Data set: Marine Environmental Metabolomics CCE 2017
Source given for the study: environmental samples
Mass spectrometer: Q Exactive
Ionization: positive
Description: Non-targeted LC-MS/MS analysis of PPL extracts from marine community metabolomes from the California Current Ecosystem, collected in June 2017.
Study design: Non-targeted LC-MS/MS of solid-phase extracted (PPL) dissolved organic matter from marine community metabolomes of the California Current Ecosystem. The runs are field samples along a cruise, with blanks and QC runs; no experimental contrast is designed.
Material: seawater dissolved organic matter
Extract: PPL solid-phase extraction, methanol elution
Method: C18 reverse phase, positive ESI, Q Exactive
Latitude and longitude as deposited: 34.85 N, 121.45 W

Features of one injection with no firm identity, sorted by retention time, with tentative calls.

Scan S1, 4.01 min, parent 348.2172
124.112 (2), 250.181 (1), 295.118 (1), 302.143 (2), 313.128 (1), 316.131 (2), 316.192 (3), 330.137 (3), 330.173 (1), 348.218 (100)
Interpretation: Fragments with one fitting formula: 124.112 C8H14N+. No formula scored well. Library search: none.

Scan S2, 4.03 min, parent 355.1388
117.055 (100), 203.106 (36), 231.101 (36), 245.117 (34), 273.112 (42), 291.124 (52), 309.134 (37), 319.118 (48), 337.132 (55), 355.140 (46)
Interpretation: Fragments with one fitting formula: 117.055 C5H9O3+. No formula scored well. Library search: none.

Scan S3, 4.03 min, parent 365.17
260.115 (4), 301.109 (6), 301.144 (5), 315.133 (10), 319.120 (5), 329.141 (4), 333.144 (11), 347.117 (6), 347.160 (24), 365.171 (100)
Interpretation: No formula scored well. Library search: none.

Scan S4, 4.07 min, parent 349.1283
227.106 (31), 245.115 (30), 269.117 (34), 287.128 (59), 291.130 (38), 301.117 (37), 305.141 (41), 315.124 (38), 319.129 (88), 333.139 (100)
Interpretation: No formula scored well. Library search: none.

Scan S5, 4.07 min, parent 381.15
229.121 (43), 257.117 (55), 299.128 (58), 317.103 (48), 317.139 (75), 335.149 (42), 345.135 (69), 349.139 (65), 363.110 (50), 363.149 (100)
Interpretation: Probably not a sample metabolite as such: calcium adduct ion, CaC14H31NO6S+. Estimated probability 0.67.

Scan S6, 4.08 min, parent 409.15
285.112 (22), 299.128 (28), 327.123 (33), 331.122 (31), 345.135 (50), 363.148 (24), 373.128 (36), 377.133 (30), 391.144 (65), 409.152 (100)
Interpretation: No formula scored well. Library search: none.

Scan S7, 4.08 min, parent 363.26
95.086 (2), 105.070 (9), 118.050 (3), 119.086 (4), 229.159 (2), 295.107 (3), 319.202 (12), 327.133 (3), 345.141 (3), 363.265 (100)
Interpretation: Fragments with one fitting formula: 119.086 C9H11+, 118.050 C4H8NO3+, 105.070 C8H9+, 95.086 C7H11+. No formula scored well. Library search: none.

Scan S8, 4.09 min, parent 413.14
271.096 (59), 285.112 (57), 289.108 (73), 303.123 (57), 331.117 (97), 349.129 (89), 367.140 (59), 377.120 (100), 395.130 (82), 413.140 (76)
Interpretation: Probably not a sample metabolite as such: calcium adduct ion, CaC14H31NO8S+. This scan alone may not settle the call. Estimated probability 0.84.
